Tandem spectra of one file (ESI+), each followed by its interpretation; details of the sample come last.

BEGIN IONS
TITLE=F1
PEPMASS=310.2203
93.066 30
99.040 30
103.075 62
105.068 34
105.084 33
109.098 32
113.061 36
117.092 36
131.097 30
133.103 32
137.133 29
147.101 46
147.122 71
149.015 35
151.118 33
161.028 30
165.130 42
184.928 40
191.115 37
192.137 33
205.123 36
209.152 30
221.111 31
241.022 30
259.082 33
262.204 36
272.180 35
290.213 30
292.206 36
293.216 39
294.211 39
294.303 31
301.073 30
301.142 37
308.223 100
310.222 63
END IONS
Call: Tentative composition C14H32NO6+. The call may need more than this one scan. Much of the strong signal is not assigned to this ion. RT 3.8 min.

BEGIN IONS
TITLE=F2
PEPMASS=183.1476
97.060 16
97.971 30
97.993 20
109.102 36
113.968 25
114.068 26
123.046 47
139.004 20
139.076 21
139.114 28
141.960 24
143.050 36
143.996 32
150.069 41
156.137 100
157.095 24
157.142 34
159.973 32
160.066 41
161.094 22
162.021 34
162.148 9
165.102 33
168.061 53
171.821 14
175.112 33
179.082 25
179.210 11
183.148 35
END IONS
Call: Tentative composition C10H19N2O+. A better scan would help confirm this. Much of the strong signal is not assigned to this ion. RT 4.0 min.

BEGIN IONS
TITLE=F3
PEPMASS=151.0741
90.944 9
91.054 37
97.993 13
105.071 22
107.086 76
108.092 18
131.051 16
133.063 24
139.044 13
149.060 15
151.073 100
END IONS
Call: Precursor loses H2O to 133.063, C2H4O2 to 91.054. Small ions: 107.086 C8H11+, 91.054 C7H7+. RT 4.1 min.

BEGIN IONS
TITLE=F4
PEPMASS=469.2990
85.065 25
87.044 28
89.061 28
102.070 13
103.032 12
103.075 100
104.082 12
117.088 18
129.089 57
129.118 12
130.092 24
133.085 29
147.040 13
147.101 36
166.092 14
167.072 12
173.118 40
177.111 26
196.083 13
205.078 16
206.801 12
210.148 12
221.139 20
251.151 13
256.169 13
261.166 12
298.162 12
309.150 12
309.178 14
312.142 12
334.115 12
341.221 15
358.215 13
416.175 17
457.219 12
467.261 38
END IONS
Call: Tentative composition C22H45O10+. A better scan would help confirm this. RT 3.8 min.

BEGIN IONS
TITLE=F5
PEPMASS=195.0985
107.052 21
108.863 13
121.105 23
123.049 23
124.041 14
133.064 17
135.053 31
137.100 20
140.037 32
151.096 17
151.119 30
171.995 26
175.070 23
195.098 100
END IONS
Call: Composition C9H16NaO3+; not identified further. Another ion of the same compound would help confirm this. RT 3.9 min.

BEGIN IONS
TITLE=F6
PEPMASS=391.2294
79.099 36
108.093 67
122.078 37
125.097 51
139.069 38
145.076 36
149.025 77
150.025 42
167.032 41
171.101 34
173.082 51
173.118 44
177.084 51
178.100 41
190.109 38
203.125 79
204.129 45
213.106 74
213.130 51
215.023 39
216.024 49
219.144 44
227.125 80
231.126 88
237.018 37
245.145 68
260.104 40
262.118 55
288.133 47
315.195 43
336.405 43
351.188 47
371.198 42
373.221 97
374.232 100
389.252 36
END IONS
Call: Tentative composition C20H33F2O5+. A better scan would help confirm this. RT 4.1 min.

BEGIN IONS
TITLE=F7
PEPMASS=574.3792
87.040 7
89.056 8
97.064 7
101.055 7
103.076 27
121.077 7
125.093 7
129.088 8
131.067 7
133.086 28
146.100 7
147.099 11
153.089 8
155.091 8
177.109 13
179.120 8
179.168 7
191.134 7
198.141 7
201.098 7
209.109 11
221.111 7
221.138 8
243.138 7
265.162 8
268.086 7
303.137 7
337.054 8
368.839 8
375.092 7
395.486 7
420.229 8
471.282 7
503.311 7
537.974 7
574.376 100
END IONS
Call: Small ions: 133.086 C6H13O3+, 103.076 C5H11O2+. RT 3.9 min.

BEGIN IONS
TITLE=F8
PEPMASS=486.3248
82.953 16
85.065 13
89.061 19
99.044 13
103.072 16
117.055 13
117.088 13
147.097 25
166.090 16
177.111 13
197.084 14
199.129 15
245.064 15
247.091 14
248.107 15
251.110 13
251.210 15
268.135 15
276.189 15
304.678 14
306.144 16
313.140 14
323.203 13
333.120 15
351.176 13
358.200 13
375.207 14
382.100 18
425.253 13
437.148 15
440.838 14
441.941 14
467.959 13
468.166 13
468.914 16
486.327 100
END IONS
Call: Tentative composition C22H48NO10+. Another ion of the same compound would help confirm this. Much of the strong signal is not assigned to this ion. RT 3.8 min.

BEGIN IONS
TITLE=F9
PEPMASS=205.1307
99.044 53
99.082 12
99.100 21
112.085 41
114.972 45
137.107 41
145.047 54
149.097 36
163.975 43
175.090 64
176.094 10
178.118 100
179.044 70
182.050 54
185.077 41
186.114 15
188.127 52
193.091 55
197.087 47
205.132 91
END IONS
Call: Small ions: 137.107 C8H13N2+. RT 4.0 min.

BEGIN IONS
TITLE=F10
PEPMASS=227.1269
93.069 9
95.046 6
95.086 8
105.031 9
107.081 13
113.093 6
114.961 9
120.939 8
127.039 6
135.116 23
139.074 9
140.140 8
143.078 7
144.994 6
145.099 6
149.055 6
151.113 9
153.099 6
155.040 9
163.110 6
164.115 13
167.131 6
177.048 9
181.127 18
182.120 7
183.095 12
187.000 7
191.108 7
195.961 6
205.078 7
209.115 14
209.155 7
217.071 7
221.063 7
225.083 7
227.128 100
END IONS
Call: Composition C12H19O4+; not identified further. RT 3.8 min.

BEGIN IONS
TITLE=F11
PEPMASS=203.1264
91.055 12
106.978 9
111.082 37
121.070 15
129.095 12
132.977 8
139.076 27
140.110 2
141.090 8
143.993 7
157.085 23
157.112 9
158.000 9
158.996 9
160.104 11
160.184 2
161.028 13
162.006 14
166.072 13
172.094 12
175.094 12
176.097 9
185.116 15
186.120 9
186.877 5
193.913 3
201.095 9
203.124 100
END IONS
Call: Precursor loses H2O to 185.116, C2H4 to 175.094, C2H6O to 157.085. RT 4.0 min.

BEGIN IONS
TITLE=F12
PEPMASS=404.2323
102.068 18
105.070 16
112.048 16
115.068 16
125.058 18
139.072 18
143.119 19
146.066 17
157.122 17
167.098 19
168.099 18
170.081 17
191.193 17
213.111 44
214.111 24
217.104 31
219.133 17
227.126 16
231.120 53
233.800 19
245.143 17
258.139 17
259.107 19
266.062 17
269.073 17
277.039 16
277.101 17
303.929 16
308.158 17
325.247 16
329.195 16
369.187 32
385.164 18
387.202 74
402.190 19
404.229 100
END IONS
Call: Small ions: 105.070 C8H9+. RT 4.0 min.

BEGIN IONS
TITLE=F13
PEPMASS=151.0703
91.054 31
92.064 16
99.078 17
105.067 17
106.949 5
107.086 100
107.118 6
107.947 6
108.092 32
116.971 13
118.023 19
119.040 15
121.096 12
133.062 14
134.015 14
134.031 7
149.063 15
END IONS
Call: Unassigned. RT 4.1 min.

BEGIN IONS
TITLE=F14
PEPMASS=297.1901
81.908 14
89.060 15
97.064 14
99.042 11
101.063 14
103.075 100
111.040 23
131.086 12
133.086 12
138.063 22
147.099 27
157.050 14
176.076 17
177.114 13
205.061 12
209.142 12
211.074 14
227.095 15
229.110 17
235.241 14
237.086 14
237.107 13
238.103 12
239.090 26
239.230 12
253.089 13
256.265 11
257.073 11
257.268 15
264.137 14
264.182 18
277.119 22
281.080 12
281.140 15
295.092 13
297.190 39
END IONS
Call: Tentative composition C13H29O7+. Much of the strong signal is not assigned to this ion. RT 3.9 min.

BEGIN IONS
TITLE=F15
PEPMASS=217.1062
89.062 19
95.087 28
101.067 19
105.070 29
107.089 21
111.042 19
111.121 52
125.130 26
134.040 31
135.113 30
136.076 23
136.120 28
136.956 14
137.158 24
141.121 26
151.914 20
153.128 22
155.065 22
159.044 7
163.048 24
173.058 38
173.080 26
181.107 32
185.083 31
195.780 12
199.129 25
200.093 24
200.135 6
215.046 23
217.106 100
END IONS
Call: Tentative composition C10H17O5+. The call may need more than this one scan. Much of the strong signal is not assigned to this ion. RT 4.0 min.

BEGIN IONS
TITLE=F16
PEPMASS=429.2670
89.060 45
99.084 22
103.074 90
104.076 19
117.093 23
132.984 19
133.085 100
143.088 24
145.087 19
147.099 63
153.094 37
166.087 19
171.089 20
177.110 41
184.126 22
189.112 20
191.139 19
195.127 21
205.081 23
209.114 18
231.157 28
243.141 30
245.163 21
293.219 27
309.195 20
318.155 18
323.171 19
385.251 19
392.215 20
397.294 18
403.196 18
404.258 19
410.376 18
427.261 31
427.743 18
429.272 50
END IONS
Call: Composition C19H41O10+; not identified further. Much of the strong signal is not assigned to this ion. RT 4.1 min.

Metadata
Source: Homo sapiens
Instrument: maXis
Clinical group: healthy
Method: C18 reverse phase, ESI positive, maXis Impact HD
Material: skin swab, ring finger
Extract: ethanol-water (1:1)
Study: Forensic study, swabs of hands and objects, 80 volunteers.
